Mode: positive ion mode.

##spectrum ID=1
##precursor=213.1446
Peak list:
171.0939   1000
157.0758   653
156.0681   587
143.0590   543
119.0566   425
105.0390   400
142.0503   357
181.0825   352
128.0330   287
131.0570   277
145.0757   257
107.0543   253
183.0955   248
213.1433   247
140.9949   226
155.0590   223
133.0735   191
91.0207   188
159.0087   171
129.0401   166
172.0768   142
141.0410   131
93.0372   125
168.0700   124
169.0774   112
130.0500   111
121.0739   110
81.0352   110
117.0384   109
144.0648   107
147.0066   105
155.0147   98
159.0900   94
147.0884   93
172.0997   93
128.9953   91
No confident match or formula. Elutes at 5.4 min.

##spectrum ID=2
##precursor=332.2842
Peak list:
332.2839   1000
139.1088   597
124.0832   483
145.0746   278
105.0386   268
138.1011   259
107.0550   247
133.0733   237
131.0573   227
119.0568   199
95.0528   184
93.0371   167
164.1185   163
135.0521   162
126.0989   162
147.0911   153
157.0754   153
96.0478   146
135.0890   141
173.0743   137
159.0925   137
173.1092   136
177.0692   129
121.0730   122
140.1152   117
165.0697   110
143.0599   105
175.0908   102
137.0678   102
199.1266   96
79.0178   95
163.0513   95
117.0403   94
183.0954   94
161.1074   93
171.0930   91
Low-mass fragments fit 79.0178 C5H3O+. Elutes at 3.8 min.

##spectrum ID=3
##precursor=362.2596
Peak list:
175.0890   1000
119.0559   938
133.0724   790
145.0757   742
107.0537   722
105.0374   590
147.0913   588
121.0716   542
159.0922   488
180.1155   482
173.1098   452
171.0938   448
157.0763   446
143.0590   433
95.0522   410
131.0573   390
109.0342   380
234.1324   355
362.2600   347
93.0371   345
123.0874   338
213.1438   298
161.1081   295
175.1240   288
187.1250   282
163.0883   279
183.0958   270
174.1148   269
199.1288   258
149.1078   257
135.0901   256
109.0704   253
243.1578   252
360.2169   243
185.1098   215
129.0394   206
Low-mass fragments fit 157.0763 C10H9N2+, 149.1078 C9H13N2+, 145.0757 C9H9N2+. Elutes at 5.6 min.

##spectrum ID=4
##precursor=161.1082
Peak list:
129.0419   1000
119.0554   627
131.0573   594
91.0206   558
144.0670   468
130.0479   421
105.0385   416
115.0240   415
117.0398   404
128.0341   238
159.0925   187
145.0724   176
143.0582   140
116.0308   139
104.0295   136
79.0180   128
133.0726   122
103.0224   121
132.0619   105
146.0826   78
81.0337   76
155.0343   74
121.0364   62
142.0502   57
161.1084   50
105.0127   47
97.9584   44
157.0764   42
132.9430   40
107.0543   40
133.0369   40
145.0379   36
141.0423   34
No confident match or formula. Elutes at 4.3 min.

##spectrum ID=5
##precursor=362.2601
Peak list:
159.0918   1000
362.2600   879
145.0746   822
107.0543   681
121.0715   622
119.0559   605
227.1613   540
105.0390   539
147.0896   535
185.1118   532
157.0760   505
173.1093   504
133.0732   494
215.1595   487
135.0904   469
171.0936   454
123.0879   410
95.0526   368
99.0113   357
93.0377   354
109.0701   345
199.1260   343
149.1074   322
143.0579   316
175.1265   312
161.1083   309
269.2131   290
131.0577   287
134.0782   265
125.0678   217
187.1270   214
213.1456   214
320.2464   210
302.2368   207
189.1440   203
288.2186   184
Low-mass fragments fit 157.0760 C10H9N2+, 149.1074 C9H13N2+. Elutes at 6.1 min.

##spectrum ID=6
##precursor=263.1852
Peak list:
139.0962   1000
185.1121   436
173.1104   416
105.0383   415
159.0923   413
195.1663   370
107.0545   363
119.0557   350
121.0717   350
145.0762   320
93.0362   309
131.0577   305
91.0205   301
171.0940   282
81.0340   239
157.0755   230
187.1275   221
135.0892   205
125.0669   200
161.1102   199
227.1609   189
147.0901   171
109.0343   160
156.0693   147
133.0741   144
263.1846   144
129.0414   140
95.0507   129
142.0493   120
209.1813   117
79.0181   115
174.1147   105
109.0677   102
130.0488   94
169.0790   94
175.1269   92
Low-mass fragments fit 145.0762 C9H9N2+. Elutes at 3.9 min.

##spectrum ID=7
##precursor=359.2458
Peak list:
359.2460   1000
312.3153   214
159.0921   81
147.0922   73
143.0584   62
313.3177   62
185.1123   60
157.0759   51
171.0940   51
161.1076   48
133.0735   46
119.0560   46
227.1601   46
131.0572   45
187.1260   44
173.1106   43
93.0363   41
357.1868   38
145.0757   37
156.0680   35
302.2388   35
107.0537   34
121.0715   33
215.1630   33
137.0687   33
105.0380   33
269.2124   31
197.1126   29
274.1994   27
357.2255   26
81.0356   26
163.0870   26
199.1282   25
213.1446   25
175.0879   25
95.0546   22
Low-mass fragments fit 157.0759 C10H9N2+, 145.0757 C9H9N2+. Elutes at 6.0 min.

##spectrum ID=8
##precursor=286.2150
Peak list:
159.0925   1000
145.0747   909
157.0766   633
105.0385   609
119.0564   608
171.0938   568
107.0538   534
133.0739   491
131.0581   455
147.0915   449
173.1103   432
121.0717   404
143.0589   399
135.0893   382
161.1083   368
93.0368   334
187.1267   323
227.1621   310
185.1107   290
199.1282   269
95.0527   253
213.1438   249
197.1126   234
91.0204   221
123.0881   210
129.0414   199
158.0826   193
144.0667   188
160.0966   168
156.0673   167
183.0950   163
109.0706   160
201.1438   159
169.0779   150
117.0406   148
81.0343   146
No confident match or formula. Elutes at 4.5 min.

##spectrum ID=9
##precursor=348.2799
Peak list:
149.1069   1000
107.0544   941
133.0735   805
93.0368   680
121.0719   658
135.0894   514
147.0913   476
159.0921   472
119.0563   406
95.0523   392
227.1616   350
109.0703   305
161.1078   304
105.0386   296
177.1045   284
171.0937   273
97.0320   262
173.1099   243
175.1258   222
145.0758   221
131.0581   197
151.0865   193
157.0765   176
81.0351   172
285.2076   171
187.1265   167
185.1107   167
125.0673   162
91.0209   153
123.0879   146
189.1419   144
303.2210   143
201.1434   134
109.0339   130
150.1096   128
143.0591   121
Mass differences fit C2H7N to 303.2210. Low-mass fragments fit 145.0758 C9H9N2+. Elutes at 3.7 min.

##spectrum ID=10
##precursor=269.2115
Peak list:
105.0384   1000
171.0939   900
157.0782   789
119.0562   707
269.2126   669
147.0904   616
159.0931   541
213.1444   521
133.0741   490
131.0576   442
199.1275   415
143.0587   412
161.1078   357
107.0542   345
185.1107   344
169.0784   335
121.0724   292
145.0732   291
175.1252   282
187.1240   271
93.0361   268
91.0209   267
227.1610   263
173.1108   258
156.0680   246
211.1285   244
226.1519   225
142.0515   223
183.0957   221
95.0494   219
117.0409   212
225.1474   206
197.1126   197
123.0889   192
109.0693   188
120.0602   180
Low-mass fragments fit 95.0494 C6H7O+. Elutes at 3.0 min.

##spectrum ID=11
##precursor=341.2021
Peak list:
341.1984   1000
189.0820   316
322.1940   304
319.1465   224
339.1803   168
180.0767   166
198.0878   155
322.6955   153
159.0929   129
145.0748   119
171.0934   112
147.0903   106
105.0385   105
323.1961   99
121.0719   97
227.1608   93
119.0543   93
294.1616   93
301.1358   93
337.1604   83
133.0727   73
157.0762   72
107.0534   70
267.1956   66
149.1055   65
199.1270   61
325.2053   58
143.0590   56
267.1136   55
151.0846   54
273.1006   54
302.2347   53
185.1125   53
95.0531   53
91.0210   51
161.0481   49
Low-mass fragments fit 157.0762 C10H9N2+. Elutes at 4.0 min.

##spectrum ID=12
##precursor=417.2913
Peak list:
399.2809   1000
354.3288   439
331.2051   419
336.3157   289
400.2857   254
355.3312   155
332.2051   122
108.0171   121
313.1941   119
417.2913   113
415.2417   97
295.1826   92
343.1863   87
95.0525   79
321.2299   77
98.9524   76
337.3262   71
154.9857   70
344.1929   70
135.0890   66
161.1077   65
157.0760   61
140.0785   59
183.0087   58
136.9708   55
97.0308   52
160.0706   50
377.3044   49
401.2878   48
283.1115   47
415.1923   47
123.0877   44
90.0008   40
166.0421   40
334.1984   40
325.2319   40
Mass differences fit H2O to 399.2809. Low-mass fragments fit 157.0760 C10H9N2+. Elutes at 7.0 min.

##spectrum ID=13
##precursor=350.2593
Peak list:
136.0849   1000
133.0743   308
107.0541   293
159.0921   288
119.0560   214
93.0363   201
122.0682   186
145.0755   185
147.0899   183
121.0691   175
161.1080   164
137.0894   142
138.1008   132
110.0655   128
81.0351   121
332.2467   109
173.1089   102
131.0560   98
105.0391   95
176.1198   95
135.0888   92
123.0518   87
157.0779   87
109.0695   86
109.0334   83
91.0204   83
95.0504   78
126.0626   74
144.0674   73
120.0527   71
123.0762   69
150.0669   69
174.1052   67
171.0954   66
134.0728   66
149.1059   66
Low-mass fragments fit 145.0755 C9H9N2+. Elutes at 3.5 min.

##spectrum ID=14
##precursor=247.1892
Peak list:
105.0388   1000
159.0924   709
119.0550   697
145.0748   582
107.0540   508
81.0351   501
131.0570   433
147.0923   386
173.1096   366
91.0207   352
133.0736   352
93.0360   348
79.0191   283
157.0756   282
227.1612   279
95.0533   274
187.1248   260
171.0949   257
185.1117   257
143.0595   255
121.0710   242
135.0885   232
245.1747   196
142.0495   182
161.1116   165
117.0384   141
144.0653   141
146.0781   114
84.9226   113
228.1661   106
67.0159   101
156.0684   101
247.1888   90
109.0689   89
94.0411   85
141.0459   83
Unknown. Elutes at 4.2 min.

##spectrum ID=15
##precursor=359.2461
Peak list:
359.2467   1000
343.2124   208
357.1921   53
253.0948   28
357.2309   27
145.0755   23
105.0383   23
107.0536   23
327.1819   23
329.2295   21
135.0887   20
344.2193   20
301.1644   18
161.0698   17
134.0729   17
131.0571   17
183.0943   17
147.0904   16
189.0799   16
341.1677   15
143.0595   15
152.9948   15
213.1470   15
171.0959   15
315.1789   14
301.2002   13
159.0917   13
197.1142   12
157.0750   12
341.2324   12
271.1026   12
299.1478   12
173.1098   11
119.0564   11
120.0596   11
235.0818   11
Low-mass fragments fit 145.0755 C9H9N2+. Elutes at 4.8 min.

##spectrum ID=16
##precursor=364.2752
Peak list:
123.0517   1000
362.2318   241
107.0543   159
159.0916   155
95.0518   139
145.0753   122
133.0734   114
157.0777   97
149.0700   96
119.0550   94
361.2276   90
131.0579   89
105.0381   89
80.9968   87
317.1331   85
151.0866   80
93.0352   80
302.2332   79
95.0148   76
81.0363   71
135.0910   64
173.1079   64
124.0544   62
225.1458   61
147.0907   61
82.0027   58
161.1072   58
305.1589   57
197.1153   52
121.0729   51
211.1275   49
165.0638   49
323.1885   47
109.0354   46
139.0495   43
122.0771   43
Low-mass fragments fit 151.0866 C8H11N2O+. Elutes at 2.4 min.

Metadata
Sample origin: Sarcophyton trocheliophorum
Mass spectrometer: maXis
Study design: Crude extracts of Sarcophyton soft corals collected around Palau were profiled by LC-MS/MS to explore cembranoid diterpene chemistry. Samples cover two species and genetic clades from several reef sites, alongside reference cembranoid standards and blanks.
Sample: latitude and longitude as deposited: 7.54 N, 134.47 E; setting: West Channel; material: soft coral crude extract; extract: dichloromethane-methanol (1:1); method: C18 reverse phase, ESI positive, maXis
Title: Sarcophyton coral samples from Palau
Accession: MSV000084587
